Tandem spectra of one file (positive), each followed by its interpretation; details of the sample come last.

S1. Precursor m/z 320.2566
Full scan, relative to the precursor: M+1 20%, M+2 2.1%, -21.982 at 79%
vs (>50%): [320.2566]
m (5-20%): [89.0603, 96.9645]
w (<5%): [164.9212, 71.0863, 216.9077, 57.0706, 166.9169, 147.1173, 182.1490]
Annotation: Composition C18H35NNaO2+; not identified further. Another ion of the same compound would help confirm this. RT = 2.5 min CE 27.5.

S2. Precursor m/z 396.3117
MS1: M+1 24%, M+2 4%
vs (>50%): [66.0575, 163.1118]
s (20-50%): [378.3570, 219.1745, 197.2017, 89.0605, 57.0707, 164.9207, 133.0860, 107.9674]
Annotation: Tentative composition C23H42NO4+. Much of the strong signal is not assigned to this ion. RT = 2.7 min CE 27.5.

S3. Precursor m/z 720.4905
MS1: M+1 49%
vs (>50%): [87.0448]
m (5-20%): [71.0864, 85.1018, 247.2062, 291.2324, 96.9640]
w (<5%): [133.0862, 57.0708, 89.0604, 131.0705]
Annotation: Likely CCCCCCCCCc1ccc(OCCOCCOCCOCCOCCOCCOCCOCCOCCOCCOC(C)=O)cc1 (C37H66O12, [M+NH4]+). RT = 2.5 min CE 27.5.
Possible structures for C37H66O12 [M+NH4]+ (probability): CCCCCCCCCc1ccc(OCCOCCOCCOCCOCCOCCOCCOCCOCCOCCOC(C)=O)cc1, p=0.74; not listed, p=0.26
Assigned peaks: 57.0708 = C4H9+ (piece *CCCC); 71.0864 = C5H11+ (piece *CCCCC); 85.1018 = C6H13+ (piece *CCCCCC); 87.0448 = C4H7O2+ (piece *CCOC(C)=O); 89.0604 = C4H9O2+ (piece *CCOC(C)=O); 131.0705 = C6H11O3+ (piece *CCOCCOC(C)=O); 133.0862 = C6H13O3+ (piece *CCOCCOC(C)=O); 247.2062 = C17H27O+ (piece *CCOc1ccc(CCCCCCCCC)cc1); 291.2324 = C19H31O2+ (piece *CCOCCOc1ccc(CCCCCCCCC)cc1)

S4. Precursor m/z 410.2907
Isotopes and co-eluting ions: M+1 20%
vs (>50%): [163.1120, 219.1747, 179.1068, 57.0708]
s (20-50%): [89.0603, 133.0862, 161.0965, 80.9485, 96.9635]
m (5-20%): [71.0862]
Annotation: Tentative composition C23H40NO5+. RT = 2.6 min CE 27.5.
Assigned peaks: 57.0708 = C4H9+; 71.0862 = C5H11+; 161.0965 = C11H13O+; 163.1120 = C11H15O+; 179.1068 = C11H15O2+; 219.1747 = C15H23O+

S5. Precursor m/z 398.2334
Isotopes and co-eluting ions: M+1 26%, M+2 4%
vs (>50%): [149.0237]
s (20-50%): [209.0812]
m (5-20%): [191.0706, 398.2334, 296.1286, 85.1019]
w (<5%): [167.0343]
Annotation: [M+H]+ of C24H31NO4; best candidate, uncertain: Diethylamino hydroxybenzoyl hexyl benzoate, CCCCCCOC(=O)c1ccccc1C(=O)c1ccc(N(CC)CC)cc1O. Likely class: Benzene and substituted derivatives. RT = 2.5 min CE 27.5.
Possible structures for C24H31NO4 [M+H]+ (probability): Diethylamino hydroxybenzoyl hexyl benzoate, CCCCCCOC(=O)c1ccccc1C(=O)c1ccc(N(CC)CC)cc1O, p=0.62; hexyl 2-[3-(diethylamino)-2-hydroxybenzoyl]benzoate, CCCCCCOC(=O)c1ccccc1C(=O)c1cccc(N(CC)CC)c1O, p=0.04; not listed, p=0.34
Assigned peaks: 85.1019 = C6H13+; 149.0237 = C8H5O3+; 167.0343 = C8H7O4+; 191.0706 = C11H11O3+; 209.0812 = C11H13O4+; 296.1286 = C18H18NO3+; 398.2334 = C24H32NO4+ (precursor)

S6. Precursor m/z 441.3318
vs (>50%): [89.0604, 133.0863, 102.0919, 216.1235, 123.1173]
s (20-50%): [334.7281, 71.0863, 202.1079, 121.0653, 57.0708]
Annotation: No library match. Ranked ion formulas (unconfirmed): C24H45N2O5+ (76% of fragment height). Low-mass fragments fit 133.0863 C6H13O3+, 123.1173 C9H15+, 121.0653 C8H9O+, 102.0919 C5H12NO+, 89.0604 C4H9O2+. The spectrum may be mixed. RT = 2.6 min CE 27.5.

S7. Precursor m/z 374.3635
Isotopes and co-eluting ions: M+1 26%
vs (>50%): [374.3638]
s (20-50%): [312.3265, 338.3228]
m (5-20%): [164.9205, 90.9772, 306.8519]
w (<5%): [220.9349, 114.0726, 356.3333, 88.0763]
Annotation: [M+H]+ of C22H47NO3; a weak lead is 2-[hexadecyl-[2-(2-hydroxyethoxy)ethyl]amino]ethanol, CCCCCCCCCCCCCCCCN(CCO)CCOCCO or something close to it. RT = 2.6 min CE 27.5.

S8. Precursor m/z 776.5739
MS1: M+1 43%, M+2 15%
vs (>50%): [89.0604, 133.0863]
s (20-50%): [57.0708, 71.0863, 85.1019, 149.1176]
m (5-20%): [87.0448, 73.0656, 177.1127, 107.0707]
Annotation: Ion C38H82NO14+, likely [M+NH4]+ of C38H78O14; structure open. RT = 2.7 min CE 27.5.
Possible structures for C38H78O14 [M+NH4]+ (probability): CCCCCCCCCCCCOCCOCCOCCOCCOCCOCCOCCOCCOCCOCCOCCOCCOCCO, p=0.47; not listed, p=0.53
Assigned peaks: 57.0708 = C4H9+; 71.0863 = C5H11+; 73.0656 = C4H9O+; 85.1019 = C6H13+; 87.0448 = C4H7O2+; 89.0604 = C4H9O2+; 107.0707 = C4H11O3+; 133.0863 = C6H13O3+; 149.1176 = C7H17O3+; 177.1127 = C8H17O4+

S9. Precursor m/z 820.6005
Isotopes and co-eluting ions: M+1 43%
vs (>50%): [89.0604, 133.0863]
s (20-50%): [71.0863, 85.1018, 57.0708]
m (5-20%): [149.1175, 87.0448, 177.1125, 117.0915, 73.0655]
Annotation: Ion C40H86NO15+, likely [M+NH4]+ of C40H82O15; structure open. RT = 2.6 min CE 27.5.
Possible structures for C40H82O15 [M+NH4]+ (probability): CCCCCCCCCCCCOCCOCCOCCOCCOCCOCCOCCOCCOCCOCCOCCOCCOCCOCCO, p=0.30; not listed, p=0.70
Assigned peaks: 57.0708 = C4H9+; 71.0863 = C5H11+; 73.0655 = C4H9O+; 85.1018 = C6H13+; 87.0448 = C4H7O2+; 89.0604 = C4H9O2+; 117.0915 = C6H13O2+; 133.0863 = C6H13O3+; 149.1175 = C7H17O3+; 177.1125 = C8H17O4+

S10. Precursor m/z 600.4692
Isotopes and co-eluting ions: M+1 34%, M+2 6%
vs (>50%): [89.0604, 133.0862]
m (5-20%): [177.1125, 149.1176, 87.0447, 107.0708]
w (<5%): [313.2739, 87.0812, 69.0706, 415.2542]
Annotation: [M+NH4]+ of C30H62O10; probably Polidocanol, CCCCCCCCCCCCOCCOCCOCCOCCOCCOCCOCCOCCOCCO or a near isomer. RT = 2.6 min CE 27.5.
Possible structures for C30H62O10 [M+NH4]+ (probability): Polidocanol, CCCCCCCCCCCCOCCOCCOCCOCCOCCOCCOCCOCCOCCO, p=0.84; not listed, p=0.16
Assigned peaks: 87.0447 = C4H7O2+; 87.0812 = C5H11O+; 89.0604 = C4H9O2+; 107.0708 = C4H11O3+; 133.0862 = C6H13O3+; 149.1176 = C7H17O3+; 177.1125 = C8H17O4+; 313.2739 = C19H37O3+

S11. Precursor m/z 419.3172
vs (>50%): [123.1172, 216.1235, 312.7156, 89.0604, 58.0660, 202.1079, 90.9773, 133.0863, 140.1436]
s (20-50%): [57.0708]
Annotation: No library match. No formula scored well. Low-mass fragments fit 140.1436 C9H18N+, 133.0863 C6H13O3+, 123.1172 C9H15+, 89.0604 C4H9O2+. The spectrum may be mixed. RT = 2.6 min CE 27.5.

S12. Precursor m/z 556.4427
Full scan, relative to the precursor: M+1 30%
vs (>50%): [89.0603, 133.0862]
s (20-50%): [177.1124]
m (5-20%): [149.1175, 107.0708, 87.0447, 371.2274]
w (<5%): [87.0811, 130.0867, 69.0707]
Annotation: [M+NH4]+ of C28H58O9; a weak lead is Octaethylene glycol monododecyl ether, CCCCCCCCCCCCOCCOCCOCCOCCOCCOCCOCCOCCO or something close to it. RT = 2.6 min CE 27.5.
Possible structures for C28H58O9 [M+NH4]+ (probability): Octaethylene glycol monododecyl ether, CCCCCCCCCCCCOCCOCCOCCOCCOCCOCCOCCOCCO, p=0.70; not listed, p=0.30
Assigned peaks: 87.0447 = C4H7O2+; 87.0811 = C5H11O+; 89.0603 = C4H9O2+; 107.0708 = C4H11O3+; 133.0862 = C6H13O3+; 149.1175 = C7H17O3+; 177.1124 = C8H17O4+

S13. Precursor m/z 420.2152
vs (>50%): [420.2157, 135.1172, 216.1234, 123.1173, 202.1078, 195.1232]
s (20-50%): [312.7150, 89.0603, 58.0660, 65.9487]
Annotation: [M+Na]+ of C24H31NO4; best candidate, uncertain: Diethylamino hydroxybenzoyl hexyl benzoate, CCCCCCOC(=O)c1ccccc1C(=O)c1ccc(N(CC)CC)cc1O. Another ion of the same compound would help confirm this. The spectrum may be mixed. RT = 2.6 min CE 27.5.
Assigned peaks: 58.0660 = C3H8N+; 123.1173 = C9H15+; 135.1172 = C10H15+; 202.1078 = C9H16NO4+; 216.1234 = C10H18NO4+; 420.2157 = C24H31NNaO4+ (precursor)

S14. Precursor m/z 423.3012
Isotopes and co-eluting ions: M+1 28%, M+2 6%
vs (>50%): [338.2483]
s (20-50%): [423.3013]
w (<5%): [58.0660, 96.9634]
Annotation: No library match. Ranked ion formulas (unconfirmed): C27H39N2O2+ (53% of fragment height). The first would be C27H38N2O2 as [M+H]+. Under C27H39N2O2+: assigned ions: 338.2483 C23H32NO+, 58.0660 C3H8N+. RT = 2.6 min CE 27.5.

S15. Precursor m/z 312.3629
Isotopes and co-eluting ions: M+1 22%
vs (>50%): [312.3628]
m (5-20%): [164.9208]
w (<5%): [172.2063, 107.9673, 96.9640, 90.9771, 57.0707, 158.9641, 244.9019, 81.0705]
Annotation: Tentative composition C21H46N+. This spectrum alone may not be enough to confirm it. RT = 2.6 min CE 27.5.

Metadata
Source: Homo sapiens
Mass spectrometer: Thermo Q Exactive Orbitrap
Study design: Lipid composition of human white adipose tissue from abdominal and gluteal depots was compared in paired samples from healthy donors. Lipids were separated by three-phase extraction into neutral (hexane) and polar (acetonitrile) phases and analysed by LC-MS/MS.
Sample: clinical group: healthy; extract: acetonitrile phase (polar lipids); material: adipose tissue; chromatography: Reversed phase; Thermo Accucore C18 (150 x 2.1mm,2.6um); sample source: Abdominal WAT
Study: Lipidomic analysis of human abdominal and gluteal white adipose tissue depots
